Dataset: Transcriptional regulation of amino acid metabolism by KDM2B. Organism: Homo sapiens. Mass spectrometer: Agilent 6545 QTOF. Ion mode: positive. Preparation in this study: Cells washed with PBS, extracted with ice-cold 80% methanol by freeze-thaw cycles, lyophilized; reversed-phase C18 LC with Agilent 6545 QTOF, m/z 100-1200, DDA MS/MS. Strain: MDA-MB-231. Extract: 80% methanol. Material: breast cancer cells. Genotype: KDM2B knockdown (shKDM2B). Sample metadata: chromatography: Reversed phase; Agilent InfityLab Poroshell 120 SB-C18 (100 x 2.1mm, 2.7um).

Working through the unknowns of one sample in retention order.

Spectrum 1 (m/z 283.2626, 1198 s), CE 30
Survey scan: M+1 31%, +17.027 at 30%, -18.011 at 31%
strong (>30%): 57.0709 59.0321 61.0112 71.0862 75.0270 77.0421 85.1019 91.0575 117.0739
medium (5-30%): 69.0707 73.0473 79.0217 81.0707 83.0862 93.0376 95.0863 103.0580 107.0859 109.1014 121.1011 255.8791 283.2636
Composition C18H35O2+; not identified further.

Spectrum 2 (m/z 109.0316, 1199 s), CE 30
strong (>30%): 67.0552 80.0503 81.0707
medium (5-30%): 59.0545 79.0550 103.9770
Not annotated.

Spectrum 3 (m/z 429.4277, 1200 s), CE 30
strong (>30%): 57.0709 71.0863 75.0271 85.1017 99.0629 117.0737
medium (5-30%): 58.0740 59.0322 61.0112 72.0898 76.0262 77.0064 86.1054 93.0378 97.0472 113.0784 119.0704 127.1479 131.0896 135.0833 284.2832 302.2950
Small ions: 127.1479 C9H19+, 119.0704 C5H11O3+, 85.1017 C6H13+, 71.0863 C5H11+.

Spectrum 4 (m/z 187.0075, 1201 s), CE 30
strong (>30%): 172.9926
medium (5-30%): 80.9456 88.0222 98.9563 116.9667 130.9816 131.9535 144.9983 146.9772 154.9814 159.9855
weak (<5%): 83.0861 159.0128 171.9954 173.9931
Mass differences fit CH4O to 154.9814, C2H2O to 144.9983.

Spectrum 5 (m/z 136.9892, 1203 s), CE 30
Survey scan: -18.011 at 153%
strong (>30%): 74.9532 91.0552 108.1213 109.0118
Likely inorganic or metal-containing ion. This scan alone may not settle the call. Estimated probability 0.78.

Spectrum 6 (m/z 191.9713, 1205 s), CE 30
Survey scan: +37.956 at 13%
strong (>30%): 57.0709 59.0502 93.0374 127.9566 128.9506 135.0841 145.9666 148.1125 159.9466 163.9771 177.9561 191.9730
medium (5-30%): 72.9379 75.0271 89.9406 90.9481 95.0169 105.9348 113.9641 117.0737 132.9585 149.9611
Likely inorganic or metal-containing ion. Estimated probability 0.80.

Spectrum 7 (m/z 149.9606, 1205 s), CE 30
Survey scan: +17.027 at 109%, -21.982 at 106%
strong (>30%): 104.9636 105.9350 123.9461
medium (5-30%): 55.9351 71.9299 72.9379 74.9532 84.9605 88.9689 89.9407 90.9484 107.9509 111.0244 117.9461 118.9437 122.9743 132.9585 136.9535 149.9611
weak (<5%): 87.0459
Likely inorganic or metal-containing ion. Estimated probability 0.80.

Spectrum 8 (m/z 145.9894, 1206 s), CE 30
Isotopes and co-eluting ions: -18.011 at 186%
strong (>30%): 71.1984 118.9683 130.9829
Likely inorganic or metal-containing ion. This scan alone may not settle the call. Estimated probability 0.78.

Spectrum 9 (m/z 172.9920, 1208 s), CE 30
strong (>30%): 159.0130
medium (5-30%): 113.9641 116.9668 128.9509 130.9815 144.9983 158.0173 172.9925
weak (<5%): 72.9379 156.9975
Likely inorganic or metal-containing ion. Estimated probability 0.80.

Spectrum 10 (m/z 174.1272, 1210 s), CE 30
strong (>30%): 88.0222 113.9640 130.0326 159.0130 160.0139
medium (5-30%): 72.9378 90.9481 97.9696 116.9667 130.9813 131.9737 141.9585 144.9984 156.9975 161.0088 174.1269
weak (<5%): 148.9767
Ion formula probably C12H16N+. This spectrum alone may not be enough to confirm it. Much of the strong signal is not assigned to this ion. The spectrum may be mixed.

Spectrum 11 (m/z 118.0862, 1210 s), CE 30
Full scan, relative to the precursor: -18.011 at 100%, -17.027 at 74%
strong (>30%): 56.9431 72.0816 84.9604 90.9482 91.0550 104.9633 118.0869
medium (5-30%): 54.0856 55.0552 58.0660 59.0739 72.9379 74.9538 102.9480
Composition C5H12NO2+; not identified further. Much of the strong signal is not assigned to this ion.

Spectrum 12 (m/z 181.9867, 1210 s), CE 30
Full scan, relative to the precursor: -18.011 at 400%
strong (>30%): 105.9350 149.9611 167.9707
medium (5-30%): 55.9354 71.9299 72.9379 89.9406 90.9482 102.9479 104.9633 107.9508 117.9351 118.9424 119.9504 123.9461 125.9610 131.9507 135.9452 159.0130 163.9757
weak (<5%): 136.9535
Likely inorganic or metal-containing ion. Estimated probability 0.80.

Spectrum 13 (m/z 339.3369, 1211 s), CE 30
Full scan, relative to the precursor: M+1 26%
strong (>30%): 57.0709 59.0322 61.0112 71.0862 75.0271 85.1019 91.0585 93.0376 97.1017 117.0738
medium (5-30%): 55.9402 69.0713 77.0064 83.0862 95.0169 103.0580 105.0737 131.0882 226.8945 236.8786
Small ions: 97.1017 C7H13+, 85.1019 C6H13+, 83.0862 C6H11+, 71.0862 C5H11+.

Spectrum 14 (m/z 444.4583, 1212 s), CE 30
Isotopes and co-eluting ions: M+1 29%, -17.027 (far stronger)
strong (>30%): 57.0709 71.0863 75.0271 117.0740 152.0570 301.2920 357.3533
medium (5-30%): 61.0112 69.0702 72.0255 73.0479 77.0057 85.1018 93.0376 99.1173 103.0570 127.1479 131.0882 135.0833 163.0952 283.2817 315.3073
Small ions: 127.1479 C9H19+, 99.1173 C7H15+, 85.1018 C6H13+, 71.0863 C5H11+, 69.0702 C5H9+.

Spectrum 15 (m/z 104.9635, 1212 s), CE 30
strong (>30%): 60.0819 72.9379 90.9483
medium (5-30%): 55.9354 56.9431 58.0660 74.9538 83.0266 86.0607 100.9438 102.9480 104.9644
Reads as iron adduct ion (FeCH5O2+). Estimated probability 0.97.

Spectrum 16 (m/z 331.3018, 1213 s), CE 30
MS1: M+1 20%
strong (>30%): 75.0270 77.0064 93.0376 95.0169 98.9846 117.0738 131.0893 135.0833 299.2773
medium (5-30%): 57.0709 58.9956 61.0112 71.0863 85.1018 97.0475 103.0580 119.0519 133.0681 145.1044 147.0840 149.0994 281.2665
Mass differences fit CH4O to 299.2773. Small ions: 85.1018 C6H13+, 71.0863 C5H11+.

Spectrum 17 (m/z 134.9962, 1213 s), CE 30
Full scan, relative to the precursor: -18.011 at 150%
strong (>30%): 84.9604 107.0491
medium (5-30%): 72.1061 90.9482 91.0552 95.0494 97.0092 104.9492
Unassigned.

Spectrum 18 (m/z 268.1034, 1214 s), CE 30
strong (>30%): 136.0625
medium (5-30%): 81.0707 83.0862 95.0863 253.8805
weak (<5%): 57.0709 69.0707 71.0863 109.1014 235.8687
Tentatively Adenosine, Nc1ncnc2c1ncn2C1OC(CO)C(O)C1O (C10H13N5O4, [M+H]+). Class: Purine nucleosides. Estimated probability 0.53.
Chance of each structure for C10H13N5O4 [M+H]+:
- Adenosine, Nc1ncnc2c1ncn2C1OC(CO)C(O)C1O: 0.53
- none of these: 0.47
Fragment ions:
- 136.0625 = C5H6N5+
- 95.0863 = C7H11+
- 83.0862 = C6H11+
- 81.0707 = C6H9+
- 71.0863 = C5H11+
- 69.0707 = C5H9+
- 57.0709 = C4H9+

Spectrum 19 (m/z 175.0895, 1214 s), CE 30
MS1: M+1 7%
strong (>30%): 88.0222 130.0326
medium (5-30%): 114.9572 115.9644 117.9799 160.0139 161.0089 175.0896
Ion C7H15N2OS+, likely [M+H]+ of C7H14N2OS; structure open. Estimated probability 0.89.
Chance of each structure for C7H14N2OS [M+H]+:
- N,N-dimethylmorpholine-4-carbothioamide, CN(C)C(=S)N1CCOCC1: 0.36
- none of these: 0.64
Fragment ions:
- 175.0896 = C7H15N2OS+ precursor
- 130.0326 = C5H8NOS+
- 88.0222 = C3H6NS+

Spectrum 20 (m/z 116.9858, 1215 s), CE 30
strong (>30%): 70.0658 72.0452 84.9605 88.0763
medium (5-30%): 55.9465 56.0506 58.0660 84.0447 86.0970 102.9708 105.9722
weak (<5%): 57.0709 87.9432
Mass differences fit CH4O to 84.9605.

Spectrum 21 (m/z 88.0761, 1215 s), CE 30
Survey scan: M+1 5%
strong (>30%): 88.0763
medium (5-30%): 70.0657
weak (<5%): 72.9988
Composition C4H10NO+; not identified further. Estimated probability 0.92.
Chance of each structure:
- Diethanolamine, OCCNCCO as [M+H-H2O]+: 0.28
- 1,2-dimethylaziridin-2-ol, CN1CC1(C)O as [M+H]+: 0.05
- 2-(1-Aziridinyl)ethanol, OCCN1CC1 as [M+H]+: 0.04
- none of these: 0.63
Fragment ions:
- 88.0763 = C4H10NO+ precursor
- 70.0657 = C4H8N+

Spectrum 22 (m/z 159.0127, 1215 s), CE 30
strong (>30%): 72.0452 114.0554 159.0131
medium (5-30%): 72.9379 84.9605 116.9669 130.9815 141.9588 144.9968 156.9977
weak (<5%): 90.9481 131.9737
Likely inorganic or metal-containing ion. This scan alone may not settle the call. Estimated probability 0.78.
